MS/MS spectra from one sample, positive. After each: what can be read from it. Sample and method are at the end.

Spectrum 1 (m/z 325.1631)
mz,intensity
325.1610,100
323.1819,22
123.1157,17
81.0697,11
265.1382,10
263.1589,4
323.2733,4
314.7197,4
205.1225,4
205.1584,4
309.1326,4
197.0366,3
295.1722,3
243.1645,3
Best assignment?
Tentative composition C15H26NaO6+. This scan alone may not settle the call. Retention 301 s.

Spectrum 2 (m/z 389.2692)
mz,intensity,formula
371.2573,100,C24H35O3+
325.2523,54,C23H33O+
353.2490,31,C24H33O2+
372.2594,28,
147.1158,17,C11H15+
354.2463,14,
317.2263,11,C24H29+
161.1349,10,
335.2355,10,C24H31O+
145.1010,9,C11H13+
307.2405,8,C23H31+
371.2142,8,
199.1460,7,
185.1324,7,C14H17+
What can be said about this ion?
[M+H]+ of C24H36O4; a weak lead is 3,12-Diketocholanic acid, CC(CCC(=O)O)C1CCC2C3CCC4CC(=O)CCC4(C)C3CC(=O)C12C or something close to it. Confidence 0.50. Retention 309 s.
Structure candidates for C24H36O4 [M+H]+, most likely first: 0.32 3,12-Diketocholanic acid, CC(CCC(=O)O)C1CCC2C3CCC4CC(=O)CCC4(C)C3CC(=O)C12C; 0.05 7,12-Dioxo-5beta-cholan-24-oic acid, CC(CCC(=O)O)C1CCC2C3C(=O)CC4CCCCC4(C)C3CC(=O)C12C; 0.63 not listed

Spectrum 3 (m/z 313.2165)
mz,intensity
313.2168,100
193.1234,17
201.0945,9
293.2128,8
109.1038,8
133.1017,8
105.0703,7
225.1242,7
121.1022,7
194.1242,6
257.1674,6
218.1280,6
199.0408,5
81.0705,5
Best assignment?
Tentative composition C21H29O2+. Retention 321 s.

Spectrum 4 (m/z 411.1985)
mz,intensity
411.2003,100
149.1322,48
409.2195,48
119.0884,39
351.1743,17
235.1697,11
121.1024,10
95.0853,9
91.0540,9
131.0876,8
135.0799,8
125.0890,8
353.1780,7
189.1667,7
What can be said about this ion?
By mass alone: 149.1322 C11H17+, 95.0853 C7H11+, 91.0540 C7H7+. No formula scored well. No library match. Retention 311 s.

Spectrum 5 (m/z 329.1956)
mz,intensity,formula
149.1326,100,C11H17+
107.0843,16,
93.0684,16,
79.0561,7,
269.1727,6,C15H25O4+
121.1007,6,C9H13+
95.0879,6,
185.0108,5,
150.1318,5,
94.0756,4,
137.0157,4,
255.1539,4,
89.0610,4,
119.0835,4,
Best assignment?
The ion is C17H29O6+. This scan alone may not settle the call. Confidence 0.91. Retention 313 s.

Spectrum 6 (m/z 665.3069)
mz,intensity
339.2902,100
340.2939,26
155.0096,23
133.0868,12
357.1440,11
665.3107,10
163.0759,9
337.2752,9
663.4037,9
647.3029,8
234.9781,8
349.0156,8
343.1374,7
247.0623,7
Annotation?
No formula scored well. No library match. Retention 308 s.

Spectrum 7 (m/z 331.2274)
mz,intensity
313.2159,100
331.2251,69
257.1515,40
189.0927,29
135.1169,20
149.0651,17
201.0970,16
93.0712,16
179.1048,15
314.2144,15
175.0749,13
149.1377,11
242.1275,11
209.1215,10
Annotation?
Likely formula C21H30O3 ([M+H]+, ion C21H31O3+). Retention 318 s.

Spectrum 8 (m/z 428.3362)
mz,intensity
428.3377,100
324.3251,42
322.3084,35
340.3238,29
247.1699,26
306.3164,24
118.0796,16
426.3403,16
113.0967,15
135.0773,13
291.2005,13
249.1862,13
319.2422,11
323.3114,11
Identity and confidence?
Tentative composition C24H46NO5+. The call may need more than this one scan. Retention 322 s.

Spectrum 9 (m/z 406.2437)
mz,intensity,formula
149.1322,100,C11H17+
329.1976,48,
107.0870,25,
150.1354,10,
269.1741,10,C15H25O4+
330.1981,8,
109.1020,6,
93.0690,5,C7H9+
121.1019,4,C9H13+
207.1714,4,
167.1433,4,
83.0861,3,
387.2642,3,
203.1837,3,
Which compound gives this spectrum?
Tentative composition C19H36NO8+. This scan alone may not settle the call. Confidence 0.83. Retention 313 s.

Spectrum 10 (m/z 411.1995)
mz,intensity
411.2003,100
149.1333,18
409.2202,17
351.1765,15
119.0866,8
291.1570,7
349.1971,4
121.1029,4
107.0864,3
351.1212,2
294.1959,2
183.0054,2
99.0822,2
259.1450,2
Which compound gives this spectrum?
The ion is C19H32NaO8+. This scan alone may not settle the call. Retention 312 s.

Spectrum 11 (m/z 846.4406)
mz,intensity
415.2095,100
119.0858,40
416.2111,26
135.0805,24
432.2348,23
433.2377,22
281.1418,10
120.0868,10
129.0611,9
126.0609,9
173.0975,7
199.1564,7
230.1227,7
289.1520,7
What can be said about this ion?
By mass alone: 135.0805 C9H11O+, 119.0858 C9H11+. No formula scored well. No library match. Retention 310 s.

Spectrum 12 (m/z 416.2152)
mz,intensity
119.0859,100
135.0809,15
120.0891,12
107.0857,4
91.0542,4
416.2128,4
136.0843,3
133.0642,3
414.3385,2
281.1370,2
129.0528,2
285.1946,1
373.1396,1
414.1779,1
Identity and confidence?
By mass alone: 135.0809 C9H11O+, 119.0859 C9H11+. No formula scored well. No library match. Retention 311 s.

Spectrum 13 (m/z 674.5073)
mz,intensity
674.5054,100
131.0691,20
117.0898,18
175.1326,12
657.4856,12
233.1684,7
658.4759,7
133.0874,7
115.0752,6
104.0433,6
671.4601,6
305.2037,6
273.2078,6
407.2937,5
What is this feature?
Tentative composition C33H72NO12+. This scan alone may not settle the call. Retention 317 s.

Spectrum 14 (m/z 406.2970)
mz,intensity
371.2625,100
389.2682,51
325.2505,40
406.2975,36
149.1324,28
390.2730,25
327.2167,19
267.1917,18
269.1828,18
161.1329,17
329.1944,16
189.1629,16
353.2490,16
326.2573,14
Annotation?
The ion is C24H40NO4+. This scan alone may not settle the call. Retention 308 s.

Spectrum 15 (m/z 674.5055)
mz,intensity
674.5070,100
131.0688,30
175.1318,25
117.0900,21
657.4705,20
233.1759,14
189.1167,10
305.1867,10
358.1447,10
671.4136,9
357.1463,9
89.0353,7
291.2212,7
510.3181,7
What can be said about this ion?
Tentative composition C33H72NO12+. This scan alone may not settle the call. Retention 315 s.

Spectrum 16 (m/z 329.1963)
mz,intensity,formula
149.1332,100,C11H17+
150.1353,23,
107.0862,21,C8H11+
93.0694,16,C7H9+
121.0989,16,
79.0543,16,C6H7+
287.1632,6,
81.0701,6,C6H9+
167.1421,5,C11H19O+
122.1080,5,
133.9346,5,
113.1002,5,
109.0607,4,
111.0770,4,
What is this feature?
Likely formula C17H28O6 ([M+H]+, ion C17H29O6+). Class: Carboxylic acids and derivatives. Confidence 0.87. Retention 313 s.

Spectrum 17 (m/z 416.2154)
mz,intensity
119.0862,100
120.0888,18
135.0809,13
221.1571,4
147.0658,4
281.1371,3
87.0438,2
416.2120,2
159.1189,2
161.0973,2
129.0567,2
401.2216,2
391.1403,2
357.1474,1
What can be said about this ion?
By mass alone: 135.0809 C9H11O+, 119.0862 C9H11+. No formula scored well. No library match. Retention 310 s.

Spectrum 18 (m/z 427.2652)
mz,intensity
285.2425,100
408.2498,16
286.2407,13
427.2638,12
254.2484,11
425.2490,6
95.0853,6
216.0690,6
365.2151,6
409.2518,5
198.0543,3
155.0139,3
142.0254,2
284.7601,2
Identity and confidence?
By mass alone: 95.0853 C7H11+. Ranked ion formulas (unconfirmed): C18H39N2O9+ (64% of fragment height). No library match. Retention 316 s.

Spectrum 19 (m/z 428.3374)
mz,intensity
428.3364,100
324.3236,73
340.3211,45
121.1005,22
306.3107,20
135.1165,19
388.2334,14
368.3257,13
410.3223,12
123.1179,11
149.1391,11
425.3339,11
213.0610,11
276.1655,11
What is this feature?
Tentative composition C24H46NO5+. Retention 321 s.

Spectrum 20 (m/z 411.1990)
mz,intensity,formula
411.1999,100,precursor
149.1331,16,C11H17+
351.1778,13,C17H28NaO6+
409.2206,8,
291.1553,5,C15H24NaO4+
81.0717,3,
123.0801,3,C8H11O+
93.0692,3,C7H9+
405.1624,2,
179.1479,2,
352.1775,2,
391.2543,2,
231.1348,2,C13H20NaO2+
121.0956,2,
Identity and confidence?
The ion is C19H32NaO8+. This scan alone may not settle the call. Confidence 0.93. Retention 312 s.

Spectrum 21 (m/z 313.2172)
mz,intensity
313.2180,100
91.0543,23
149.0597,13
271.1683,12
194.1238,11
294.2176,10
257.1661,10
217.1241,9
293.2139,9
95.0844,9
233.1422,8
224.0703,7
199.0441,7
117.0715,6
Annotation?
By mass alone: 91.0543 C7H7+. Ranked ion formulas (unconfirmed): C21H29O2+ (26% of fragment height). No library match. Retention 322 s.

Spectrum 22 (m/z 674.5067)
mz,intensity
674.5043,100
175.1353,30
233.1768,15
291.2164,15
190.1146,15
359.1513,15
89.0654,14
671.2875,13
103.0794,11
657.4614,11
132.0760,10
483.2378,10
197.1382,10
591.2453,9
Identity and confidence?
Tentative composition C33H72NO12+. This scan alone may not settle the call. Retention 318 s.

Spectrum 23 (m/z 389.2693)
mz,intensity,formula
371.2578,100,C24H35O3+
325.2532,38,C23H33O+
372.2614,26,
353.2491,19,
147.1164,13,C11H15+
389.2678,9,precursor
326.2623,7,
335.2393,7,
213.1635,5,C16H21+
133.1030,5,
307.2459,4,
373.2616,4,
145.1017,4,
171.1164,3,
Identity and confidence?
[M+H]+ of C24H36O4; a weak lead is 3,12-Diketocholanic acid, CC(CCC(=O)O)C1CCC2C3CCC4CC(=O)CCC4(C)C3CC(=O)C12C or something close to it. Confidence 0.51. Retention 308 s.
Structure candidates for C24H36O4 [M+H]+, most likely first: 0.32 3,12-Diketocholanic acid, CC(CCC(=O)O)C1CCC2C3CCC4CC(=O)CCC4(C)C3CC(=O)C12C; 0.05 7,12-Dioxo-5beta-cholan-24-oic acid, CC(CCC(=O)O)C1CCC2C3C(=O)CC4CCCCC4(C)C3CC(=O)C12C; 0.63 not listed

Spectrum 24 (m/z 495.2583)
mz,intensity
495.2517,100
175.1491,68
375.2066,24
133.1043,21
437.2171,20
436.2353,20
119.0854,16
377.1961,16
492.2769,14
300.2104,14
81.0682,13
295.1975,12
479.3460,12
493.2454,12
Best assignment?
By mass alone: 119.0854 C9H11+. No formula scored well. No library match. Retention 319 s.

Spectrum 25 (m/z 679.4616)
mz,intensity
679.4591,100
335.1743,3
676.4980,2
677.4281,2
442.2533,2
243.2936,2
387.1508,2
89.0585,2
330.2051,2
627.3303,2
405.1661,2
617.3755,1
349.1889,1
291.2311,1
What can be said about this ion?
Tentative composition C33H68NaO12+. This ion alone may not settle the call. Retention 314 s.

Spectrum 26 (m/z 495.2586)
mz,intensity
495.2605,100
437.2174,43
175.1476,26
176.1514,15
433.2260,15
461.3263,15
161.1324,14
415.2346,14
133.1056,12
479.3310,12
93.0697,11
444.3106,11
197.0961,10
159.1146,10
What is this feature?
Tentative composition C26H39O9+. Retention 320 s.

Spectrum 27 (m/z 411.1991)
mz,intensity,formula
411.1988,100,precursor
351.1805,15,C19H27O6+
149.1326,14,C11H17+
291.1594,6,C17H23O4+
107.0870,5,
409.2261,4,
121.1022,4,
352.1840,4,
405.1694,3,
409.2986,2,
83.0101,2,C2H4NaO2+
150.1402,2,
79.0552,2,
373.2857,2,
Best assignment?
Tentative composition C19H32NaO8+. This scan alone may not settle the call. Confidence 0.80. Retention 313 s.

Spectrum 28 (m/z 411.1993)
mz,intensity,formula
411.1994,100,precursor
149.1320,13,C11H17+
351.1764,8,C17H28NaO6+
93.0713,5,
291.1592,4,C17H23O4+
409.2238,4,
405.1436,3,
352.1846,2,
121.1030,2,
159.1215,1,
107.0858,1,C8H11+
79.0556,1,
162.1403,1,
316.2436,1,
Best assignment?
Tentative composition C19H32NaO8+. Confidence 0.84. Retention 314 s.

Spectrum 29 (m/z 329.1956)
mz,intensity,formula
149.1319,100,C11H17+
107.0863,28,C8H11+
79.0536,15,C6H7+
121.0998,15,
93.0709,12,
135.1178,11,
269.1754,10,C15H25O4+
151.1397,6,
191.1398,6,
243.1111,6,
199.0928,5,
221.0997,5,
162.1394,5,
82.0755,5,
Annotation?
Likely formula C17H28O6 ([M+H]+, ion C17H29O6+). This scan alone may not settle the call. Confidence 0.88. Retention 312 s.

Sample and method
Source: Homo sapiens
Acquired on: maXis impact HD
Extract: 90% ethanol-water
Material: stool (fecal swab)
Method: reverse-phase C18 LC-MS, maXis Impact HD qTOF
Data set: American Gut Phase 1 - Metabolomics
